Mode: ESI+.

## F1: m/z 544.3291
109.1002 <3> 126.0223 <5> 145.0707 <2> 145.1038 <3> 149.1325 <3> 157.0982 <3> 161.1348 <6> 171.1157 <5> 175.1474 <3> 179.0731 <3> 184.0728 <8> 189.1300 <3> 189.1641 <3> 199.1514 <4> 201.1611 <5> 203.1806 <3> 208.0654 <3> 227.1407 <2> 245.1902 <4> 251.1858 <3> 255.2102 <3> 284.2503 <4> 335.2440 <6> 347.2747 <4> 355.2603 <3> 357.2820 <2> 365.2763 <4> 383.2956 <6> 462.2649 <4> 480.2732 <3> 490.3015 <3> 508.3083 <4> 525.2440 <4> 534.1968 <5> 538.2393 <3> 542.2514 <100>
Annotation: Best ion formula, uncertain: C28H50NO7S+. Much of the strong signal is not assigned to this ion. Observed at 262 s.

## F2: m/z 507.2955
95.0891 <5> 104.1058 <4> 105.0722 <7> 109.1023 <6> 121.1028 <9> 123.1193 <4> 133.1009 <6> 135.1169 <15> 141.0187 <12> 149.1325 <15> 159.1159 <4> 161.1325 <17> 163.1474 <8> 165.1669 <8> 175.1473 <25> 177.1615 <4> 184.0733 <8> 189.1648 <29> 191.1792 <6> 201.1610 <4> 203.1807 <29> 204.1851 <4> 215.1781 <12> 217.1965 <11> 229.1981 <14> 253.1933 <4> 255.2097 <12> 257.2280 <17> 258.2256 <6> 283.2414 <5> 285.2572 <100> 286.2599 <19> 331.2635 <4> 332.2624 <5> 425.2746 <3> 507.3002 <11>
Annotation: Best ion formula, uncertain: C28H43O8+. Observed at 296 s.
Peak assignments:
  507.3002 = C28H43O8+ precursor
  331.2635 = C22H35O2+
  285.2572 = C21H33+
  283.2414 = C21H31+
  191.1792 = C14H23+
  189.1648 = C14H21+
  175.1473 = C13H19+
  163.1474 = C12H19+
  161.1325 = C12H17+
  159.1159 = C12H15+
  149.1325 = C11H17+
  141.0187 = C6H5O4+
  135.1169 = C10H15+
  133.1009 = C10H13+

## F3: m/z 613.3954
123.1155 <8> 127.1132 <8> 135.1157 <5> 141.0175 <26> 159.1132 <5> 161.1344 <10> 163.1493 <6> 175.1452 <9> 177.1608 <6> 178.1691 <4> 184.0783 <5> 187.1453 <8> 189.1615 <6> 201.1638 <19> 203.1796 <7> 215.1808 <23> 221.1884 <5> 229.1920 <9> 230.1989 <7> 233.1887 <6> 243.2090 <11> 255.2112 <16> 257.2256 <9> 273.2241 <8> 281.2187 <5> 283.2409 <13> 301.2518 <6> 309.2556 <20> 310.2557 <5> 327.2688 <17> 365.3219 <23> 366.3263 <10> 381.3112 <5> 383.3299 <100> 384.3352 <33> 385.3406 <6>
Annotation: Best ion formula, uncertain: C33H57O10+. The call may need more than this one scan. Observed at 299 s.
Peak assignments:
  383.3299 = C27H43O+
  327.2688 = C23H35O+
  301.2518 = C21H33O+
  257.2256 = C19H29+
  255.2112 = C19H27+
  203.1796 = C15H23+
  201.1638 = C15H21+
  141.0175 = C6H5O4+

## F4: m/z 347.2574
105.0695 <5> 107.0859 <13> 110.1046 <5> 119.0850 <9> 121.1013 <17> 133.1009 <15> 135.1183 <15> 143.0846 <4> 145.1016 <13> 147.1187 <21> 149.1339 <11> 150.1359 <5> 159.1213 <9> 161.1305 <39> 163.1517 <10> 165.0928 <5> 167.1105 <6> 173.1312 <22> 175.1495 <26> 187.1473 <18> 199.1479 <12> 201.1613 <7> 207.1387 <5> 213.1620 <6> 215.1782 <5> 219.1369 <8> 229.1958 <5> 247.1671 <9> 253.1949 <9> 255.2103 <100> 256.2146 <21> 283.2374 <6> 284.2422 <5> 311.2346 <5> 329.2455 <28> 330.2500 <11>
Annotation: Composition C22H35O3+; not identified further. Another ion of the same compound would help confirm this. Observed at 302 s.

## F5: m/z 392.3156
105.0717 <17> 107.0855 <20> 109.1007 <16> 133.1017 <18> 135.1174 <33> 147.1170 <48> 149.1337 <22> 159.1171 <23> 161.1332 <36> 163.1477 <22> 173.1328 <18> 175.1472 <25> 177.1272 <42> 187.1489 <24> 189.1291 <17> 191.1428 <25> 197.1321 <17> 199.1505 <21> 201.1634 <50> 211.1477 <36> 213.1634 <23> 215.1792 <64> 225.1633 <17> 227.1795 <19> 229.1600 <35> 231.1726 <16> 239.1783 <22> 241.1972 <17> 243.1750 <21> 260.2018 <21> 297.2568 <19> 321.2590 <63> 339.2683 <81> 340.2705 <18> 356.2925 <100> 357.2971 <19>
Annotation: Composition C24H42NO3+; not identified further. Observed at 307 s.
Peak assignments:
  339.2683 = C24H35O+
  321.2590 = C24H33+
  297.2568 = C22H33+
  260.2018 = C17H26NO+
  215.1792 = C16H23+
  213.1634 = C16H21+
  211.1477 = C16H19+
  201.1634 = C15H21+
  197.1321 = C15H17+
  191.1428 = C13H19O+
  187.1489 = C14H19+
  177.1272 = C12H17O+
  175.1472 = C13H19+
  173.1328 = C13H17+
  163.1477 = C12H19+
  161.1332 = C12H17+
  159.1171 = C12H15+
  147.1170 = C11H15+
  135.1174 = C10H15+
  133.1017 = C10H13+
  109.1007 = C8H13+
  107.0855 = C8H11+

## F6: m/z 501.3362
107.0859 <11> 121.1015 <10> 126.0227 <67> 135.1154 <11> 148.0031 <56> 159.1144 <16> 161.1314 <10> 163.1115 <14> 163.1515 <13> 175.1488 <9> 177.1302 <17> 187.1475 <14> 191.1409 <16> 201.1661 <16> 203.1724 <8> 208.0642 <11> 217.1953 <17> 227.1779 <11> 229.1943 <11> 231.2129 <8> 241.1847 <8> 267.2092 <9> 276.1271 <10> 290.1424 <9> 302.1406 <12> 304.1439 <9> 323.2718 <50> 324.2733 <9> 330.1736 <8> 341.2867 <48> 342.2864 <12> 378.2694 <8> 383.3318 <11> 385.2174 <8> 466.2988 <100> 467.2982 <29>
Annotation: Likely Taurolithocholic acid, CC(CCC(=O)NCCS(=O)(=O)O)C1CCC2C3CCC4CC(O)CCC4(C)C3CCC12C or a close isomer (C26H45NO5S, [M+NH4]+). Likely class: Steroids and steroid derivatives. Observed at 310 s.
Possible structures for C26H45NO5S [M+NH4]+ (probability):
  Taurolithocholic acid, CC(CCC(=O)NCCS(=O)(=O)O)C1CCC2C3CCC4CC(O)CCC4(C)C3CCC12C (0.39)
  CC(CCC(=O)NCCS(=O)(=O)O)C1CCC2C3CCC4CC(O)CCC4(C)C3CC(C)C12 (0.03)
  other (0.58)
Peak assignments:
  466.2988 = C26H44NO4S+
  341.2867 = C21H41OS+
  330.1736 = C16H28NO4S+
  290.1424 = C13H24NO4S+
  276.1271 = C12H22NO4S+
  229.1943 = C17H25+
  217.1953 = C16H25+
  208.0642 = C7H14NO4S+
  187.1475 = C14H19+
  177.1302 = C9H21OS+
  175.1488 = C13H19+
  163.1115 = C11H15O+
  126.0227 = C2H8NO3S+
  121.1015 = C9H13+
  107.0859 = C8H11+

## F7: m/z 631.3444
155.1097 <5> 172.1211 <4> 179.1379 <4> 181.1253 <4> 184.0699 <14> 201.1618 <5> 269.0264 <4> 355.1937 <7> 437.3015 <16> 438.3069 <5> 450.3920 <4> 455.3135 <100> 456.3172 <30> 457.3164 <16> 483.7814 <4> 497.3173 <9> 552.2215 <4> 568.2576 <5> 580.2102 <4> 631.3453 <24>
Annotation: Best ion formula, uncertain: C33H52NaO10+. Observed at 324 s.
Peak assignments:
  631.3453 = C33H52NaO10+ precursor
  455.3135 = C27H44NaO4+
  437.3015 = C27H42NaO3+
  269.0264 = C9H10NaO8+

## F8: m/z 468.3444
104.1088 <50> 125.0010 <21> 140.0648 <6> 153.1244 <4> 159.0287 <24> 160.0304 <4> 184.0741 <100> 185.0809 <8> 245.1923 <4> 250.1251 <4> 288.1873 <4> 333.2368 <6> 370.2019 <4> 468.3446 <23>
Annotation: Tentatively the lipid LPC O-15:0 (C23H50NO6P, [M+H]+). The call may need more than this one scan. Observed at 343 s.
Peak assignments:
  468.3446 = C23H51NO6P+ precursor
  184.0741 = C5H15NO4P+

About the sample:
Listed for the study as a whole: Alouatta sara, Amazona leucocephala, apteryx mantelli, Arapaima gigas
MS platform: maXis
Method: Kinetex Polar C18, qTOF maXis, positive mode
Extract: methanol, 6x diluted
Data set: FB-IIN-GNPS Bile acids animal extracts 88 pos
Tags: bile acids, animal extract
Accession: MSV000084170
